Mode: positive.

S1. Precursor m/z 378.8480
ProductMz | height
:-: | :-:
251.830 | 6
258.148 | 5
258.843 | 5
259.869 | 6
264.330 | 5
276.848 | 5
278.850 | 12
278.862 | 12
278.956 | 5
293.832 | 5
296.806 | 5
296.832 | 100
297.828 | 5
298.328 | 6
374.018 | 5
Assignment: Likely inorganic or metal-containing ion. Estimated probability 0.65. Retention time: 996 s.

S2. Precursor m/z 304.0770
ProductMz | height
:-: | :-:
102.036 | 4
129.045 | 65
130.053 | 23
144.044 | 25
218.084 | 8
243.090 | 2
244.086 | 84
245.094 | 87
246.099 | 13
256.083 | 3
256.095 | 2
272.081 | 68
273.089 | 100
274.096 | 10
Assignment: Reads as calcium adduct ion (CaC14H15N3ONa+). Estimated probability 0.55. Retention time: 443 s.

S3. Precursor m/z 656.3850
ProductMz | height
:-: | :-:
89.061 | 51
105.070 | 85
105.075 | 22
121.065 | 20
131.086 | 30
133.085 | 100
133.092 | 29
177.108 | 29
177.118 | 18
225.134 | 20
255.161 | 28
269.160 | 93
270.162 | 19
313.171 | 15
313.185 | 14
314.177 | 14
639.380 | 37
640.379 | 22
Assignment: Ion formula probably C30H58NO14+. Estimated probability 0.50. Retention time: 503 s.
Peaks:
89.061 = C4H9O2+
105.070 = C8H9+
121.065 = C8H9O+
131.086 = C10H11+
133.085 = C6H13O3+
225.134 = C9H21O6+
255.161 = C14H23O4+
269.160 = C11H25O7+
313.185 = C13H29O8+
314.177 = C19H24NO3+

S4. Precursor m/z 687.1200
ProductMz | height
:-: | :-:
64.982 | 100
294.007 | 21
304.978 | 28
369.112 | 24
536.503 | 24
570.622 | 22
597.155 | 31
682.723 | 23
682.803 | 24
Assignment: Likely inorganic or metal-containing ion. Estimated probability 0.65. Retention time: 973 s.

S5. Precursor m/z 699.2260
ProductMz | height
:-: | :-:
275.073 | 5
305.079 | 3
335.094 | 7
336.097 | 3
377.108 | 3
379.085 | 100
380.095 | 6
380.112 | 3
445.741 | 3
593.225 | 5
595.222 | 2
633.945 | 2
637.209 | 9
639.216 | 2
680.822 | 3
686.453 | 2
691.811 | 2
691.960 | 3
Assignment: Ion formula probably C33H40NaO15+. Estimated probability 0.59. Retention time: 371 s.

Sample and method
Source given for the study: cover crops
Study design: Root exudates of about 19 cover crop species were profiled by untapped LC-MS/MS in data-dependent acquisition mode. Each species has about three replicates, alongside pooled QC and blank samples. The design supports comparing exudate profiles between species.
Preparation in this study: Root exudates analyzed by UPLC coupled to Xevo G2-XS Q-TOF mass spectrometer in fast DDA mode.
Material: root exudate
Project: CoverCrop RootExudates LCMS/MS DDA
